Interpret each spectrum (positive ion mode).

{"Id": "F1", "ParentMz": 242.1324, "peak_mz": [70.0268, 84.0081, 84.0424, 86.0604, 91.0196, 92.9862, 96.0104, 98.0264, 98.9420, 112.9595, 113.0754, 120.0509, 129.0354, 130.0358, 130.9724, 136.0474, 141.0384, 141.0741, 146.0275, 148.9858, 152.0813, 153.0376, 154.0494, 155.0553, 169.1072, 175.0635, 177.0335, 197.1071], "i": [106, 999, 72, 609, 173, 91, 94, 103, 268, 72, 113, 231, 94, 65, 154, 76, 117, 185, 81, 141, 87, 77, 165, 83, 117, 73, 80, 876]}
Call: Small ions: 152.0813 C7H10N3O+, 86.0604 C4H8NO+. Formula: undetermined. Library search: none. tR 1.3 min.

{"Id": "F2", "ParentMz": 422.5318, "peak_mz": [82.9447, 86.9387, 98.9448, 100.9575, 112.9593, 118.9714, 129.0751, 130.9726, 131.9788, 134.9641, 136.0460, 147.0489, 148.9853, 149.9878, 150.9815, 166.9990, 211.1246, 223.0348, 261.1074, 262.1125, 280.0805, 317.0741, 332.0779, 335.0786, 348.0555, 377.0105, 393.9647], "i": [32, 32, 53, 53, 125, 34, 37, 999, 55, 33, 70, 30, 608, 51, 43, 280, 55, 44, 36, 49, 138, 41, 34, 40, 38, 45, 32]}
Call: Reads as inorganic or metal-containing ion. tR 1.5 min.

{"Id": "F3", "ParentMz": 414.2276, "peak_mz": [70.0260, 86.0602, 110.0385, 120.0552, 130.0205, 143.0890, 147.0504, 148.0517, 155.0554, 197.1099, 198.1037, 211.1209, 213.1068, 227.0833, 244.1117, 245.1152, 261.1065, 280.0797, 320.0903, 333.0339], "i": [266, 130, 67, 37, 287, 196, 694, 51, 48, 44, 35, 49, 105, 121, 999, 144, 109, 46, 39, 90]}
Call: Reads as magnesium adduct ion (MgC18H36N3O4S+). tR 1.5 min.

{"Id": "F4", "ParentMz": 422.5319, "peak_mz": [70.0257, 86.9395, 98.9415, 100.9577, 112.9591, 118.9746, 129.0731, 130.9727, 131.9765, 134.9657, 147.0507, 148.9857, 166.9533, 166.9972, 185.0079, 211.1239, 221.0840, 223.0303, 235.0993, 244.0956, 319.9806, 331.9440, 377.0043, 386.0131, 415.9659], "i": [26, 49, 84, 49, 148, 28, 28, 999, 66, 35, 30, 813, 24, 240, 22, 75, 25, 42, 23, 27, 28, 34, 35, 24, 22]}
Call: Reads as inorganic or metal-containing ion. tR 2.1 min.

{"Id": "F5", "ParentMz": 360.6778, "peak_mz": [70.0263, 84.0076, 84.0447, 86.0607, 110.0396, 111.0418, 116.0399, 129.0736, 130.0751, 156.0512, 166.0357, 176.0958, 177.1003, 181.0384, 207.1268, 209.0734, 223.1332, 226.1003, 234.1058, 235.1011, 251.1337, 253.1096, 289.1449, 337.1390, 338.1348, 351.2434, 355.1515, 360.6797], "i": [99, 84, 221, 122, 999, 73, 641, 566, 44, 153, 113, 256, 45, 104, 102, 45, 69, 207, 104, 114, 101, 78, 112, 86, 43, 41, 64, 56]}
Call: Small ions: 84.0447 C4H6NO+, 84.0076 C3H2NO2+. Formula: undetermined. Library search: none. tR 2.1 min.

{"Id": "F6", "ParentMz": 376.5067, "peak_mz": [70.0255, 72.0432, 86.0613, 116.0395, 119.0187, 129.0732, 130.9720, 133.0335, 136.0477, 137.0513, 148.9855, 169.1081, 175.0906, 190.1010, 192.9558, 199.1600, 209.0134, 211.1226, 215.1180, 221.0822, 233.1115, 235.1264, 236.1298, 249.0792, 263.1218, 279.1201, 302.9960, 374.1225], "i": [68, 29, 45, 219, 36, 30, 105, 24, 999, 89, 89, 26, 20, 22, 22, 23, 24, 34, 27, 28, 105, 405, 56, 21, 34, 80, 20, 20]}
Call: Reads as inorganic or metal-containing ion. This scan alone may not settle the call. tR 2.2 min.

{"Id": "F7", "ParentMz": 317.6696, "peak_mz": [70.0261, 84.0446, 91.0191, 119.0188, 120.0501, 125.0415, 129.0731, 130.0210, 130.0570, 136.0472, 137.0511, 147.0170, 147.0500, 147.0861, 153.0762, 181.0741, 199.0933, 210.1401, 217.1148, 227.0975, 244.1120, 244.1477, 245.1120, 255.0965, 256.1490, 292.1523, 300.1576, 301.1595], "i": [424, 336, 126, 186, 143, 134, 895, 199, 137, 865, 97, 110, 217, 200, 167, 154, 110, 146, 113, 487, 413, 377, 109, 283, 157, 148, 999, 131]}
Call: Small ions: 84.0446 C4H6NO+. Formula: undetermined. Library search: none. tR 2.3 min.

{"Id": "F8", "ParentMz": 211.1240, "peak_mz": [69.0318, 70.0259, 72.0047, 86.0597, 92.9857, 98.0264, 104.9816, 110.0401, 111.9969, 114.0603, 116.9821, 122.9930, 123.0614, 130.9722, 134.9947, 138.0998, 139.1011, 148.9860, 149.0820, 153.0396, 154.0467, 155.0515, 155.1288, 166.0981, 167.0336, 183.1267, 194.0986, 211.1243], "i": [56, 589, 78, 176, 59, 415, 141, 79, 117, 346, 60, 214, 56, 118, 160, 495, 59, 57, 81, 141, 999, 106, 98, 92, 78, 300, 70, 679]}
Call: Formula: undetermined. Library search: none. tR 2.3 min.

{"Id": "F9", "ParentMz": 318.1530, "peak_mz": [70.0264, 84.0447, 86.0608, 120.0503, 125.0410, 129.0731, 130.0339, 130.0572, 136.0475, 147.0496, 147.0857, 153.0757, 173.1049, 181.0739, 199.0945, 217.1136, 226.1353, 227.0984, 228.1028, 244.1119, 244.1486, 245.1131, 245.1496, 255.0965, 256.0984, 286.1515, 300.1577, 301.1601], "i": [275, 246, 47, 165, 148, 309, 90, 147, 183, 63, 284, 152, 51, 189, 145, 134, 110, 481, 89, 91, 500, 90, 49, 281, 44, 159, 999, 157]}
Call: Small ions: 153.0757 C5H13O5+, 84.0447 C4H6NO+. Formula: undetermined. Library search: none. tR 2.3 min.

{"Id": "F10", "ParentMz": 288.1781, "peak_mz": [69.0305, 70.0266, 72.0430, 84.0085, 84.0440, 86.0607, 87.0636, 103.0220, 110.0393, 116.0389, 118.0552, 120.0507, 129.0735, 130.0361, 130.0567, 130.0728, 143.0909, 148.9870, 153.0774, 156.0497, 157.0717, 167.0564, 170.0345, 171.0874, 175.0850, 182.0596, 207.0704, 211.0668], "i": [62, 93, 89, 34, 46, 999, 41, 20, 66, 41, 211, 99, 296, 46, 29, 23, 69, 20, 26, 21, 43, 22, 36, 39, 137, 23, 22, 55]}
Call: Reads as magnesium adduct ion (MgC11H26N3O4+). tR 2.3 min.

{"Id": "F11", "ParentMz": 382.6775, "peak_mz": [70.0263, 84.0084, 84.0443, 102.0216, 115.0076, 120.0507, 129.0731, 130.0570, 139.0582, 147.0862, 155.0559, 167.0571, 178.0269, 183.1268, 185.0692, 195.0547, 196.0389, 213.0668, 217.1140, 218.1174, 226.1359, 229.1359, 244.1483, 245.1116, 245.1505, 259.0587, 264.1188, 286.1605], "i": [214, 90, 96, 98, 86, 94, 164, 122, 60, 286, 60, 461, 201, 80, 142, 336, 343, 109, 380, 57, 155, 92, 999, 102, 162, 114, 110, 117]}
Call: Small ions: 84.0443 C4H6NO+, 84.0084 C3H2NO2+. Formula: undetermined. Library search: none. tR 2.4 min.

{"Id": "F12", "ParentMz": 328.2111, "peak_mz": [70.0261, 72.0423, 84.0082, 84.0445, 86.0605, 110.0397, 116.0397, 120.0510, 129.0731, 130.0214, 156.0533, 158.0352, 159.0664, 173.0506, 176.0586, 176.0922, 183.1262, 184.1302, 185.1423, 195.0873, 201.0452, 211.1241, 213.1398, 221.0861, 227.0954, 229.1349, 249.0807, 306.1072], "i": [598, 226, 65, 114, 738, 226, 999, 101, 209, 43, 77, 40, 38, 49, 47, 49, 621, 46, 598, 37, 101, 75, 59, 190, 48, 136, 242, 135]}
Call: Small ions: 86.0605 C4H8NO+, 84.0445 C4H6NO+, 84.0082 C3H2NO2+. Formula: undetermined. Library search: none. tR 2.4 min.

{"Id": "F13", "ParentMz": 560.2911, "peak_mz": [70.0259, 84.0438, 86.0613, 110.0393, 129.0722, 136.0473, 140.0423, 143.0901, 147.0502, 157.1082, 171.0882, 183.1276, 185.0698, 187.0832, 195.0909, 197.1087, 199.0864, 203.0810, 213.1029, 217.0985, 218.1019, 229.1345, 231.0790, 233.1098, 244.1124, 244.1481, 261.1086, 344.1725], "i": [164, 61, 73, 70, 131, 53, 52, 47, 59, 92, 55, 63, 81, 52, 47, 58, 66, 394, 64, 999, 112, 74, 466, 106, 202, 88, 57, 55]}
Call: Small ions: 157.1082 C6H13N4O+, 84.0438 C4H6NO+. Formula: undetermined. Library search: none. tR 2.5 min.

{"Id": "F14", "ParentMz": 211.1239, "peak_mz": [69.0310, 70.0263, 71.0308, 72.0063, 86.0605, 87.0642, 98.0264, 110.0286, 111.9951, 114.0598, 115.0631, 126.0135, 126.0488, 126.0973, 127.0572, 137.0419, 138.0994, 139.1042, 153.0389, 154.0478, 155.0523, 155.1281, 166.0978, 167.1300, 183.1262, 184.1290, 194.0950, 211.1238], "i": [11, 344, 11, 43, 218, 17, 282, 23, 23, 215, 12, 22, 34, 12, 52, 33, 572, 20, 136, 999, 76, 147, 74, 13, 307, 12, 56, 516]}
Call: Formula: undetermined. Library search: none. tR 2.7 min.

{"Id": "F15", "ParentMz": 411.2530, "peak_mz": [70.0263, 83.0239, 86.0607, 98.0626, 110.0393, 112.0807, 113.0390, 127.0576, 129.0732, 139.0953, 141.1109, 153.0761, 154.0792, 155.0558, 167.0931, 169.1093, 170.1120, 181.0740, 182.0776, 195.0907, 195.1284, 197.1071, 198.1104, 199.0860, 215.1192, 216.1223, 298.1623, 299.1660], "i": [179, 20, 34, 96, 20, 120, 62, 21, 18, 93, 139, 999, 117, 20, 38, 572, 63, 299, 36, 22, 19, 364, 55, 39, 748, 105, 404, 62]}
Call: Small ions: 153.0761 C5H13O5+, 113.0390 C9H5+. Formula: undetermined. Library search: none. tR 2.7 min.

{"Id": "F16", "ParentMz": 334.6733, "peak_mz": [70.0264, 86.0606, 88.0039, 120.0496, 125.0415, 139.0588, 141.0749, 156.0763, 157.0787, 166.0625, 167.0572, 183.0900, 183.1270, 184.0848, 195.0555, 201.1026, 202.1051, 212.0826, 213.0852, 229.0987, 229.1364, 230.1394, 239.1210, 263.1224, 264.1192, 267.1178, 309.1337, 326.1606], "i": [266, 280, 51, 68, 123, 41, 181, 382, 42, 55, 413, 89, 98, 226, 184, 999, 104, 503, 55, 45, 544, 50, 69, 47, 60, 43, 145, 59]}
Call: Small ions: 86.0606 C4H8NO+. Formula: undetermined. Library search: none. tR 3.0 min.

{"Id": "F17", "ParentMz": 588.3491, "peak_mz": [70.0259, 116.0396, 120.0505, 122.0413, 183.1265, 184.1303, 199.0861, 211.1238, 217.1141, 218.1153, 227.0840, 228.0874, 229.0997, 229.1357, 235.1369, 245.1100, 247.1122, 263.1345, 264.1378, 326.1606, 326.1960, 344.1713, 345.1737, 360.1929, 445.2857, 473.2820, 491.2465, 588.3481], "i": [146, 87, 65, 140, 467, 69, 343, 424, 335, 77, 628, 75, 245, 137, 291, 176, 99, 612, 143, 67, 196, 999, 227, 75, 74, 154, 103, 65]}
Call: Formula: undetermined. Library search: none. tR 3.0 min.

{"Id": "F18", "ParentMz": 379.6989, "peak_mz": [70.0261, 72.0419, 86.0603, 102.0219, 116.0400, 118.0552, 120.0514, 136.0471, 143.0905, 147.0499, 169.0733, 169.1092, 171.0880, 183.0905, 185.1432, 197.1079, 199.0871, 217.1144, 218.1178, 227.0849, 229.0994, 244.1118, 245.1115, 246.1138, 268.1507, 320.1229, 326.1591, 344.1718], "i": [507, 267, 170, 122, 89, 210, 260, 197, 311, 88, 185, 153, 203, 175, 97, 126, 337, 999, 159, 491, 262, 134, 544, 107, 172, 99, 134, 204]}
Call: Small ions: 171.0880 C6H11N4O2+, 86.0603 C4H8NO+. Formula: undetermined. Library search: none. tR 3.2 min.

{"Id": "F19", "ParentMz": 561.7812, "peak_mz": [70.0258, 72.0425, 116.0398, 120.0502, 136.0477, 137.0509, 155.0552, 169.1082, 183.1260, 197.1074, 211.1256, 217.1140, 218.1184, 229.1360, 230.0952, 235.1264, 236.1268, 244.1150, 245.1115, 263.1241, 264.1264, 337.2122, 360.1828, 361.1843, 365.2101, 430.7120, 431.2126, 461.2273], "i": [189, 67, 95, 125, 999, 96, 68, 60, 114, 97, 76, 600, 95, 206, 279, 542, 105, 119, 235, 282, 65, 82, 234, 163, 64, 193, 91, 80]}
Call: Small ions: 169.1082 C7H13N4O+. Formula: undetermined. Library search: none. tR 3.3 min.

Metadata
Organism: Micrococcus sp.
Instrument: impact HD
Study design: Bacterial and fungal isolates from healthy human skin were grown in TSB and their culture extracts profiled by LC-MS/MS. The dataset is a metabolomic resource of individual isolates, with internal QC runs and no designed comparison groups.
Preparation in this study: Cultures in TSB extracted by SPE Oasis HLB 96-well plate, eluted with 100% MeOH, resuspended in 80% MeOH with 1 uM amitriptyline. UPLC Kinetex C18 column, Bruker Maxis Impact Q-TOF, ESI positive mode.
Setting: human skin isolate
Extract: SPE HLB, 100% MeOH elution
Medium: TSB
Material: culture extract of skin isolate
Title: Human Skin Microbiome Isolates
